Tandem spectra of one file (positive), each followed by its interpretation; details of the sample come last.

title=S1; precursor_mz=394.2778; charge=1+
59.061 : 39%
67.055 : 15% C5H7+
69.070 : 28% C5H9+
81.070 : 100% C6H9+
83.086 : 27% C6H11+
89.060 : 15%
93.070 : 24% C7H9+
95.086 : 65% C7H11+
107.085 : 42% C8H11+
109.101 : 58% C8H13+
119.086 : 15% C9H11+
121.101 : 57% C9H13+
122.027 : 99% C3H8NO2S+
123.117 : 45% C9H15+
133.102 : 14% C10H13+
135.117 : 26% C10H15+
147.117 : 18% C11H15+
149.133 : 51% C11H17+
155.071 : 15%
163.148 : 18% C12H19+
177.164 : 20% C13H21+
239.149 : 26%
Call: [M+H]+ of C23H39NO2S; best candidate, uncertain: S-geranylgeranyl-cysteine, CC(C)=CCCC(C)=CCCC(C)=CCCC(C)=CCSCC(N)C(=O)O. (p = 0.56). Elutes at 5.3 min.
Ranked candidates for C23H39NO2S [M+H]+: S-geranylgeranyl-cysteine, CC(C)=CCCC(C)=CCCC(C)=CCCC(C)=CCSCC(N)C(=O)O, p=56% | CC(C)=CCCC(C)=CCC(C=C(C)CCC=C(C)C)SCC(N)C(=O)O, p=6% | CC(C)=CCCC(C)=CCCC(C)=CCCC(C)=CCNC(CS)C(=O)O, p=5% | CC(C)=CCCC(C)=CCCC(C)=CCCC(C)=CCOC(=O)C(N)CS, p=3% | something else, p=30%

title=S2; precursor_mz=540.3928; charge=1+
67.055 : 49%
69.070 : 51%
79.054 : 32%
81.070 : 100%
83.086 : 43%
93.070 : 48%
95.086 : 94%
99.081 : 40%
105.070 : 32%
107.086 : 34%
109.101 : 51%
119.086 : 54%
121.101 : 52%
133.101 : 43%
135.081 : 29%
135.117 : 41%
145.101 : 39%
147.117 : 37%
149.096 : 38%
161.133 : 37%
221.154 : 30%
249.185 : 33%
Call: Fragments with one fitting formula: 161.133 C12H17+, 149.096 C10H13O+, 147.117 C11H15+, 145.101 C11H13+, 135.117 C10H15+, 135.081 C9H11O+, 133.101 C10H13+, 121.101 C9H13+, 119.086 C9H11+, 109.101 C8H13+, 107.086 C8H11+, 105.070 C8H9+, 99.081 C6H11O+, 95.086 C7H11+, 93.070 C7H9+, 83.086 C6H11+, 81.070 C6H9+, 79.054 C6H7+, 69.070 C5H9+, 67.055 C5H7+. Candidate ion formulas, none certain: C27H58NO7S+ 0.15. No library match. Elutes at 4.9 min.

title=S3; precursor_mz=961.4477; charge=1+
55.018 : 6% C3H3O+
57.034 : 27% C3H5O+
61.029 : 11% C2H5O2+
69.034 : 43% C4H5O+
73.029 : 39% C3H5O2+
81.070 : 7% C6H9+
85.029 : 100% C4H5O2+
87.044 : 9% C4H7O2+
91.889 : 7%
95.086 : 9% C7H11+
97.029 : 89% C5H5O2+
98.032 : 6%
107.085 : 5% C8H11+
109.101 : 15% C8H13+
115.039 : 72% C5H7O3+
123.117 : 9% C9H15+
127.039 : 29% C6H7O3+
133.050 : 43% C5H9O4+
145.050 : 19% C6H9O4+
157.050 : 6% C7H9O4+
191.180 : 6% C14H23+
211.061 : 8% C10H11O5+
Call: Tentative composition C46H73O19S+. Class: Prenol lipids. (p = 0.75). Elutes at 5.0 min.
Ranked candidates for C46H74O20S [M+H-H2O]+: Bacopaside I, CC(C)=CC1COC23CC4(CO2)C(CCC2C5(C)CCC(OC6OCC(O)C(OC7OC(COS(=O)(=O)O)C(O)C(O)C7O)C6OC6OC(CO)C(O)C6O)C(C)(C)C5CCC24C)C3C1(C)O, p=10% | something else, p=90%

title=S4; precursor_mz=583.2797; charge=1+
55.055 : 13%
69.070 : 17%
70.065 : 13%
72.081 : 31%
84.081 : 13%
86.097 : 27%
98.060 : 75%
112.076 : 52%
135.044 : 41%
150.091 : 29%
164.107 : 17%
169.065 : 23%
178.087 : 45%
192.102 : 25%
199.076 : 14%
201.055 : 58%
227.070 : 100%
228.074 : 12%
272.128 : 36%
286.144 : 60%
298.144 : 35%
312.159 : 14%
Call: Fragments with one fitting formula: 164.107 C10H14NO+, 150.091 C9H12NO+, 112.076 C6H10NO+, 98.060 C5H8NO+, 86.097 C5H12N+, 84.081 C5H10N+, 72.081 C4H10N+, 70.065 C4H8N+, 69.070 C5H9+, 55.055 C4H7+. Commonly read as 86.097 (leucine or isoleucine immonium), though other structures fit. Candidate ion formulas, none certain: C35H39N2O6+ 0.15. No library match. Elutes at 5.3 min.

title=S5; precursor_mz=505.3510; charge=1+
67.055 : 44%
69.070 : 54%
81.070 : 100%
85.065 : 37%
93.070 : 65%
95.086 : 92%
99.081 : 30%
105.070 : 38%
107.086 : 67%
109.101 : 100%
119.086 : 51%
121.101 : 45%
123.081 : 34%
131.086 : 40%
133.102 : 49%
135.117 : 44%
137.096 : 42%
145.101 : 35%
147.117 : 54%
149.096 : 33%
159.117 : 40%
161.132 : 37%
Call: Fragments with one fitting formula: 161.132 C12H17+, 159.117 C12H15+, 149.096 C10H13O+, 147.117 C11H15+, 145.101 C11H13+, 137.096 C9H13O+, 135.117 C10H15+, 133.102 C10H13+, 131.086 C10H11+, 123.081 C8H11O+, 121.101 C9H13+, 119.086 C9H11+, 109.101 C8H13+, 107.086 C8H11+, 105.070 C8H9+, 99.081 C6H11O+, 95.086 C7H11+, 93.070 C7H9+, 85.065 C5H9O+, 81.070 C6H9+, 69.070 C5H9+, 67.055 C5H7+. Candidate ion formulas, none certain: C30H49O6+ 0.31. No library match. Elutes at 4.8 min.

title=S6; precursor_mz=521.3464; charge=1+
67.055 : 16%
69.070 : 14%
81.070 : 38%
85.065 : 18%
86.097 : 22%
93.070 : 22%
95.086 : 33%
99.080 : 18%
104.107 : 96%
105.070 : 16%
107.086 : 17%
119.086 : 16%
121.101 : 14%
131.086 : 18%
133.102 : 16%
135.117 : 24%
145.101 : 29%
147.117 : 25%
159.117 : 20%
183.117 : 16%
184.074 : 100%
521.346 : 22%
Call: Fragments with one fitting formula: 159.117 C12H15+, 147.117 C11H15+, 145.101 C11H13+, 135.117 C10H15+, 133.102 C10H13+, 131.086 C10H11+, 121.101 C9H13+, 119.086 C9H11+, 107.086 C8H11+, 105.070 C8H9+, 104.107 C5H14NO+, 99.080 C6H11O+, 95.086 C7H11+, 93.070 C7H9+, 86.097 C5H12N+, 85.065 C5H9O+, 81.070 C6H9+, 69.070 C5H9+, 67.055 C5H7+. Commonly read as 104.107 (choline), though other structures fit. No confident formula. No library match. Elutes at 5.1 min.

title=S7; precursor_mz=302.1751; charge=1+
55.055 : 4%
67.055 : 4% C5H7+
70.066 : 7% C4H8N+
72.081 : 73% C4H10N+
81.070 : 6% C6H9+
95.085 : 5% C7H11+
98.060 : 23% C5H8NO+
109.101 : 5% C8H13+
113.060 : 4%
113.096 : 6% C7H13O+
121.101 : 4%
135.044 : 100% C8H7O2+
136.048 : 8%
141.091 : 5% C8H13O2+
154.123 : 6% C9H16NO+
180.139 : 10% C11H18NO+
201.092 : 4%
213.091 : 9% C14H13O2+
231.101 : 9% C14H15O3+
249.185 : 4%
267.196 : 7%
302.175 : 42% precursor
Call: [M+H]+ of C18H23NO3; best candidate, uncertain: Piperamide-C7:1, O=C(CCCCC=Cc1ccc2c(c1)OCO2)N1CCCC1. Class: Benzodioxoles. (p = 0.60). Elutes at 4.8 min.
Ranked candidates for C18H23NO3 [M+H]+: Piperamide-C7:1, O=C(CCCCC=Cc1ccc2c(c1)OCO2)N1CCCC1, p=60% | something else, p=40%

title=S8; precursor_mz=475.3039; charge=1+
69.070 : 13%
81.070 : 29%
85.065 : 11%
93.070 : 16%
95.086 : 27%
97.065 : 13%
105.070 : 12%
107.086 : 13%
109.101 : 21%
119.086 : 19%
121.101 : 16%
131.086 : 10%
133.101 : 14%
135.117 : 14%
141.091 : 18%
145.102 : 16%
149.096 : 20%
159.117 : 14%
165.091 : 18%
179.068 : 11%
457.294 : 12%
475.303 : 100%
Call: Losses from the precursor: H2O to 457.294. Candidate ion formulas, none certain: C28H43O6+ 0.70; C26H44NaO6+ 0.18. Assuming C28H43O6+: fragment formulas: 457.294 C28H41O5+, 165.091 C10H13O2+, 159.117 C12H15+, 149.096 C10H13O+, 145.102 C11H13+, 141.091 C8H13O2+, 135.117 C10H15+, 133.101 C10H13+, 131.086 C10H11+, 121.101 C9H13+, 119.086 C9H11+, 109.101 C8H13+, 107.086 C8H11+, 105.070 C8H9+, 97.065 C6H9O+, 95.086 C7H11+, 93.070 C7H9+, 85.065 C5H9O+, 81.070 C6H9+, 69.070 C5H9+. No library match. Elutes at 5.0 min.

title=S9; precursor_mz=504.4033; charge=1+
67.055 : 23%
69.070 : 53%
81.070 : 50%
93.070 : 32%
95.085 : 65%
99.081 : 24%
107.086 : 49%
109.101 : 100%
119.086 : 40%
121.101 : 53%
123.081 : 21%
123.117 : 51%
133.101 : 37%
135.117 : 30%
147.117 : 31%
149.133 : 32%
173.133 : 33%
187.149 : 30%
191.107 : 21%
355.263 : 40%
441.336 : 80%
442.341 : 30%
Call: Fragments with one fitting formula: 173.133 C13H17+, 149.133 C11H17+, 147.117 C11H15+, 135.117 C10H15+, 133.101 C10H13+, 123.117 C9H15+, 123.081 C8H11O+, 121.101 C9H13+, 119.086 C9H11+, 109.101 C8H13+, 107.086 C8H11+, 99.081 C6H11O+, 95.085 C7H11+, 93.070 C7H9+, 81.070 C6H9+, 69.070 C5H9+, 67.055 C5H7+. Candidate ion formulas, none certain: C31H54NO4+ 0.45. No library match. Elutes at 5.2 min.

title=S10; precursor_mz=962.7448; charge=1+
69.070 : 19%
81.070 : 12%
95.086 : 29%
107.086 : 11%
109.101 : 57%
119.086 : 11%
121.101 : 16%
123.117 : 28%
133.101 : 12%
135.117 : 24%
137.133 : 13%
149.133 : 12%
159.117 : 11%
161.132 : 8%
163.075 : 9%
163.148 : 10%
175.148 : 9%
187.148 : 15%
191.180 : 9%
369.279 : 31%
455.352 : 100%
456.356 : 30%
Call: Fragments with one fitting formula: 163.148 C12H19+, 161.132 C12H17+, 159.117 C12H15+, 149.133 C11H17+, 137.133 C10H17+, 135.117 C10H15+, 133.101 C10H13+, 123.117 C9H15+, 121.101 C9H13+, 119.086 C9H11+, 109.101 C8H13+, 107.086 C8H11+, 95.086 C7H11+, 81.070 C6H9+, 69.070 C5H9+. No confident formula. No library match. Elutes at 5.4 min.

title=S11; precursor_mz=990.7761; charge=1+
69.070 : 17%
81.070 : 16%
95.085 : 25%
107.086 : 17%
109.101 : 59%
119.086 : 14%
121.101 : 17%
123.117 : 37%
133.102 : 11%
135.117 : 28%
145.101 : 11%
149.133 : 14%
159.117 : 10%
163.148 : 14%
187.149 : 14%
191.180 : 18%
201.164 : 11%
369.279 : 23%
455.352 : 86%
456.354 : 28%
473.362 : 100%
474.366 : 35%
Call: Fragments with one fitting formula: 163.148 C12H19+, 159.117 C12H15+, 149.133 C11H17+, 145.101 C11H13+, 135.117 C10H15+, 133.102 C10H13+, 123.117 C9H15+, 121.101 C9H13+, 119.086 C9H11+, 109.101 C8H13+, 107.086 C8H11+, 95.085 C7H11+, 81.070 C6H9+, 69.070 C5H9+. No confident formula. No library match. Elutes at 5.4 min.

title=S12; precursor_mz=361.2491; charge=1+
69.070 : 3%
84.081 : 4% C5H10N+
86.097 : 65% C5H12N+
87.100 : 4%
90.977 : 3%
112.076 : 10% C6H10NO+
123.044 : 2%
135.044 : 46% C8H7O2+
136.048 : 3%
168.138 : 4%
187.076 : 2%
194.154 : 7% C12H20NO+
213.091 : 7%
231.102 : 8% C14H15O3+
316.191 : 100% C19H26NO3+
317.194 : 22%
Call: C21H33N2O3+; most likely C21H32N2O3 as [M+H]+. No structure assigned. Class: Benzodioxoles. (p = 0.74). Elutes at 5.1 min.

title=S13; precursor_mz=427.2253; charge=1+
67.055 : 34% C5H7+
69.070 : 36% C5H9+
81.070 : 80% C6H9+
85.065 : 23% C5H9O+
93.070 : 34% C7H9+
95.086 : 75% C7H11+
99.081 : 31% C6H11O+
107.086 : 40% C8H11+
109.101 : 55% C8H13+
114.092 : 100%
119.086 : 24% C9H11+
121.101 : 43% C9H13+
123.117 : 24% C9H15+
131.118 : 60%
133.102 : 26% C10H13+
135.117 : 26% C10H15+
147.117 : 29% C11H15+
149.096 : 54% C10H13O+
161.132 : 29% C12H17+
189.128 : 24% C13H17O+
355.264 : 22%
409.342 : 47%
Call: Tentative composition C24H36KO4+. A better scan would help confirm this. (p = 0.83). Elutes at 4.8 min.

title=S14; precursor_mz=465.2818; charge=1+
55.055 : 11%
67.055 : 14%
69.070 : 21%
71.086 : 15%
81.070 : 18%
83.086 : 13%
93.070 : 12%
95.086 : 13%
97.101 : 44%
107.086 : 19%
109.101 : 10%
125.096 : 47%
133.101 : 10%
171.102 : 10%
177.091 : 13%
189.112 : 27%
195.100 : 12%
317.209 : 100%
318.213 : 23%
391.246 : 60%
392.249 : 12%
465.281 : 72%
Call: Fragments with one fitting formula: 171.102 C9H15O3+, 133.101 C10H13+, 125.096 C8H13O+, 109.101 C8H13+, 107.086 C8H11+, 97.101 C7H13+, 95.086 C7H11+, 93.070 C7H9+, 83.086 C6H11+, 81.070 C6H9+, 71.086 C5H11+, 69.070 C5H9+, 67.055 C5H7+, 55.055 C4H7+. Candidate ion formulas, none certain: C24H42NaO7+ 0.13. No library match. Elutes at 5.4 min.

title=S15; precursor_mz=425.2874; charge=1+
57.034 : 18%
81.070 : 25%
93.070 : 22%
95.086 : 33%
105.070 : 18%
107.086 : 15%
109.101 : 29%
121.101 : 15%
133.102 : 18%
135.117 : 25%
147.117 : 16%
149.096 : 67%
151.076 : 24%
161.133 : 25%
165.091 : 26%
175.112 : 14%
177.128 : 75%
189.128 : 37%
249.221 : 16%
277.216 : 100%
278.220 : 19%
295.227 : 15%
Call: Fragments with one fitting formula: 161.133 C12H17+, 149.096 C10H13O+, 147.117 C11H15+, 135.117 C10H15+, 133.102 C10H13+, 121.101 C9H13+, 109.101 C8H13+, 107.086 C8H11+, 105.070 C8H9+, 95.086 C7H11+, 93.070 C7H9+, 81.070 C6H9+, 57.034 C3H5O+. No confident formula. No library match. Elutes at 5.4 min.

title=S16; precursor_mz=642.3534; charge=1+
69.070 : 20% C5H9+
84.081 : 20% C5H10N+
86.097 : 49% C5H12N+
89.060 : 10%
112.076 : 100% C6H10NO+
131.049 : 9% C9H7O+
133.086 : 8%
135.044 : 28% C8H7O2+
159.044 : 10% C10H7O2+
161.060 : 7% C10H9O2+
164.107 : 28% C10H14NO+
169.065 : 17% C12H9O+
192.102 : 65% C11H14NO2+
197.060 : 10% C13H9O2+
199.076 : 9% C13H11O2+
201.055 : 33% C12H9O3+
227.070 : 78% C14H11O3+
228.074 : 10%
286.144 : 71% C17H20NO3+
287.148 : 11%
312.159 : 50% C19H22NO3+
313.163 : 11%
Call: C38H48N3O6+; most likely C38H47N3O6 as [M+H]+. No structure assigned. (p = 0.78). Elutes at 5.6 min.

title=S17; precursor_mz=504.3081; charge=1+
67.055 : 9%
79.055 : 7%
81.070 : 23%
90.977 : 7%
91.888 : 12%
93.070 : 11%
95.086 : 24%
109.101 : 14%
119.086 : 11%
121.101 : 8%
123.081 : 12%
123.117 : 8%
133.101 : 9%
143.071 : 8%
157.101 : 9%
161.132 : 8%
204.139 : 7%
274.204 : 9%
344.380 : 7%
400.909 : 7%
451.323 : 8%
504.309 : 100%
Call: Fragments with one fitting formula: 161.132 C12H17+, 157.101 C12H13+, 143.071 C7H11O3+, 133.101 C10H13+, 123.117 C9H15+, 123.081 C8H11O+, 121.101 C9H13+, 119.086 C9H11+, 109.101 C8H13+, 95.086 C7H11+, 93.070 C7H9+, 81.070 C6H9+, 79.055 C6H7+, 67.055 C5H7+. Candidate ion formulas, none certain: C25H47NO7P+ 0.36. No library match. Elutes at 5.3 min.

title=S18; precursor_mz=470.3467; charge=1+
69.070 : 33% C5H9+
71.086 : 26% C5H11+
79.054 : 29% C6H7+
81.070 : 32% C6H9+
93.070 : 50% C7H9+
95.086 : 42% C7H11+
107.086 : 47% C8H11+
109.101 : 31% C8H13+
121.065 : 23% C8H9O+
121.101 : 32% C9H13+
123.081 : 30% C8H11O+
125.060 : 24% C7H9O2+
133.101 : 34% C10H13+
135.117 : 100% C10H15+
139.076 : 22% C8H11O2+
147.117 : 23% C11H15+
149.133 : 24% C11H17+
177.128 : 34% C12H17O+
205.159 : 31% C14H21O+
223.169 : 42% C14H23O2+
285.185 : 26%
417.300 : 23% C26H41O4+
Call: Tentative composition C26H48NO6+. Another ion of the same compound would help confirm this. (p = 0.60). Elutes at 5.1 min.

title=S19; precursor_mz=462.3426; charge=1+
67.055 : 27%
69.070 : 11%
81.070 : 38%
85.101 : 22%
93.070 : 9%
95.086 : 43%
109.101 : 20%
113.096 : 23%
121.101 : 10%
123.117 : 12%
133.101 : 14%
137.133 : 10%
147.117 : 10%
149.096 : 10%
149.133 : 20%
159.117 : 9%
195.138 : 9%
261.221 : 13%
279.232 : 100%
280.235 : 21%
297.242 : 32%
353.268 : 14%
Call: Fragments with one fitting formula: 159.117 C12H15+, 149.133 C11H17+, 149.096 C10H13O+, 147.117 C11H15+, 137.133 C10H17+, 133.101 C10H13+, 123.117 C9H15+, 121.101 C9H13+, 113.096 C7H13O+, 109.101 C8H13+, 95.086 C7H11+, 93.070 C7H9+, 85.101 C6H13+, 81.070 C6H9+, 69.070 C5H9+, 67.055 C5H7+. Candidate ion formulas, none certain: C24H48NO7+ 0.29. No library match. Elutes at 5.5 min.

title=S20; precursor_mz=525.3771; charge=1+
67.055 : 38% C5H7+
69.070 : 30% C5H9+
79.055 : 28% C6H7+
81.070 : 100% C6H9+
83.086 : 25% C6H11+
85.065 : 23% C5H9O+
93.070 : 39% C7H9+
95.086 : 67% C7H11+
99.080 : 41% C6H11O+
105.070 : 28% C8H9+
107.086 : 33% C8H11+
109.101 : 42% C8H13+
119.086 : 34% C9H11+
121.101 : 45% C9H13+
123.117 : 22% C9H15+
131.086 : 31% C10H11+
133.101 : 38% C10H13+
135.117 : 33% C10H15+
145.102 : 23% C11H13+
159.117 : 25% C12H15+
161.133 : 19% C12H17+
173.133 : 20% C13H17+
Call: Tentative composition C30H53O7+. (p = 0.74). Elutes at 5.0 min.
Ranked candidates for C30H52O7 [M+H]+: Cubensic acid, CCC(C)CC(C=C(C)C(O)C(C)C=CC(O)C(C)C=CC(O)C(C)C=C(C)C(O)C(C)C(=O)O)CO, p=10% | something else, p=90%

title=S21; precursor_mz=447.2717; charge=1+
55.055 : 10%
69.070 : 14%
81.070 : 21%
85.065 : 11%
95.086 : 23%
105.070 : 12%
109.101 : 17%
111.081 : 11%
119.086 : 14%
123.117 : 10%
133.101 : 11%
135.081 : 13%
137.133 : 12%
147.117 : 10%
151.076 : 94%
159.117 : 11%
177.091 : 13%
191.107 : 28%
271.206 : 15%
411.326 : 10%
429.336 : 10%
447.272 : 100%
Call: Fragments with one fitting formula: 159.117 C12H15+, 147.117 C11H15+, 137.133 C10H17+, 135.081 C9H11O+, 133.101 C10H13+, 123.117 C9H15+, 119.086 C9H11+, 111.081 C7H11O+, 109.101 C8H13+, 105.070 C8H9+, 95.086 C7H11+, 85.065 C5H9O+, 81.070 C6H9+, 69.070 C5H9+, 55.055 C4H7+. Candidate ion formulas, none certain: C24H40NaO6+ 0.14. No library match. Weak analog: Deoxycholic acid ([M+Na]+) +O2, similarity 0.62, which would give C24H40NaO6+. Elutes at 4.9 min.

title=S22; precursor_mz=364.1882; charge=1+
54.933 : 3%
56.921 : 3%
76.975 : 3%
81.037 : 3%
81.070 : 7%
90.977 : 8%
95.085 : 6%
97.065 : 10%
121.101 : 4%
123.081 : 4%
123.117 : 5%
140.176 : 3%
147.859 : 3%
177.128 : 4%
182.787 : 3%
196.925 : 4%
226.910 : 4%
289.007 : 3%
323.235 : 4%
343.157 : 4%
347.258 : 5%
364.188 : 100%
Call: The ion is C21H27NNaO3+. Another ion of the same compound would help confirm this. Elutes at 5.6 min.
